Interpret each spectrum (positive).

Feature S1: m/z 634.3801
    (97.1013) 41 "C7H13+"
    (125.0962) 65 "C8H13O+"
    (139.1119) 30 "C9H15O+"
    (189.1122) 55 "C9H17O4+"
    (203.1277) 28 "C10H19O4+"
    (227.1280) 100 "C12H19O4+"
    (241.1435) 49 "C13H21O4+"
    (411.2379) 38 "C22H35O7+"
    (415.2321) 25 "C21H35O8+"
    (429.2484) 47 "C22H37O8+"
-> Tentative composition C31H56NO12+. It comes off at 3.8 min.

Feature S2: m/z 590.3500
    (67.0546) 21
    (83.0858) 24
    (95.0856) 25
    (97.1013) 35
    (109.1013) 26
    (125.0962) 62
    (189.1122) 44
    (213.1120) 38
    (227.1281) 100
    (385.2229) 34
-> Tentative formulas, best first: C36H48NO6+, score 0.08. By mass alone: 109.1013 C8H13+, 97.1013 C7H13+, 95.0856 C7H11+, 83.0858 C6H11+, 67.0546 C5H7+. It comes off at 3.8 min.

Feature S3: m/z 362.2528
    (57.0704) 86 "C4H9+"
    (81.0701) 66 "C6H9+"
    (95.0856) 80 "C7H11+"
    (109.1013) 74 "C8H13+"
    (125.0962) 91 "C8H13O+"
    (127.1117) 77 "C8H15O+"
    (137.0961) 80 "C9H13O+"
    (139.1118) 68 "C9H15O+"
    (189.1123) 100 "C9H17O4+ (loss of C9H19NO2)"
    (201.1484) 87 "C11H21O3+ (loss of C7H15NO3)"
-> Ion C18H36NO6+, likely [M+NH4]+ of C18H32O6; structure open. A better scan would help confirm this. Estimated probability 0.73. It comes off at 3.8 min.

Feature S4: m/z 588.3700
    (59.0496) 85 "C3H7O+"
    (81.0700) 34 "C6H9+"
    (93.0699) 34 "C7H9+"
    (97.1013) 44 "C7H13+"
    (107.0856) 39 "C8H11+"
    (109.1012) 45 "C8H13+"
    (125.0962) 81 "C8H13O+"
    (189.1122) 43 "C9H17O4+"
    (227.1278) 100 "C12H19O4+"
    (245.1383) 45 "C12H21O5+"
-> Ion C30H54NO10+, likely [M+NH4]+ of C30H50O10; structure open. Estimated probability 0.85. It comes off at 3.8 min.

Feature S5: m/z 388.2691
    (59.0496) 78 "C3H7O+"
    (81.0701) 18 "C6H9+"
    (91.0543) 16 "C7H7+"
    (93.0699) 100 "C7H9+"
    (95.0855) 16 "C7H11+"
    (111.0805) 23 "C7H11O+"
    (123.0804) 23 "C8H11O+"
    (149.0598) 23 "C9H9O2+"
    (161.0599) 35 "C10H9O2+"
    (201.1482) 15 "C11H21O3+ (loss of C9H17NO3)"
-> Ion C20H38NO6+, likely [M+NH4]+ of C20H34O6; structure open. Estimated probability 0.78. It comes off at 3.8 min.

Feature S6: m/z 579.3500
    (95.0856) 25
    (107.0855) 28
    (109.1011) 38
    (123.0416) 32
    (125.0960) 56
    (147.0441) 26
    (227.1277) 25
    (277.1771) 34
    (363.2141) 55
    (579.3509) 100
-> Tentative formulas, best first: C30H52NaO9+, score 0.14. By mass alone: 109.1011 C8H13+, 107.0855 C8H11+, 95.0856 C7H11+. It comes off at 3.8 min.

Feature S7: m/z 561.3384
    (59.0496) 29 "C3H7O+"
    (81.0701) 18 "C6H9+"
    (95.0855) 28 "C7H11+"
    (97.1014) 19 "C7H13+"
    (107.0855) 25 "C8H11+"
    (109.1012) 24 "C8H13+"
    (125.0961) 34 "C8H13O+"
    (227.1281) 21 "C12H19O4+"
    (345.2042) 51
    (561.3399) 100 "C30H50NaO8+ precursor"
-> Tentative composition C30H50NaO8+. Another ion of the same compound would help confirm this. Estimated probability 0.80. It comes off at 3.8 min.

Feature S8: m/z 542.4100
    (59.0496) 41 "C3H7O+"
    (71.0495) 39 "C4H7O+"
    (95.0855) 42 "C7H11+"
    (97.1012) 40 "C7H13+"
    (107.0856) 71 "C8H11+"
    (109.1012) 72 "C8H13+"
    (125.0961) 100 "C8H13O+"
    (127.1117) 64 "C8H15O+"
    (143.1068) 61 "C8H15O2+"
    (155.1066) 47 "C9H15O2+"
-> Tentatively Pseudodehydrothyrsiferol, C=C(CCC(O)C1(C)CCC(C(C)(C)O)O1)C1CCC2OC(C3(C)CCC(C(C)(C)O)O3)CCC2(C)O1 or a related isomer (C30H52O7, [M+NH4]+). Likely class: Prenol lipids. Estimated probability 0.51. It comes off at 3.8 min.
Ranked candidates for C30H52O7 [M+NH4]+: 0.29 Pseudodehydrothyrsiferol, C=C(CCC(O)C1(C)CCC(C(C)(C)O)O1)C1CCC2OC(C3(C)CCC(C(C)(C)O)O3)CCC2(C)O1; 0.06 CC(CO)C1CCC(C)(C2CCC(C)(C3CCC(C4(C)CCC(C5(C)CCC(C(C)(C)O)O5)O4)O3)O2)O1; 0.65 other

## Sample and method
Source: Homo sapiens
MS platform: Q Exactive
Extract: ethanol-water (9:1)
Material: oral cavity swab
Method: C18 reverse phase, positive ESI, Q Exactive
Time: day 2
Keywords: SEED, untargeted metabolomics, fecal
Repository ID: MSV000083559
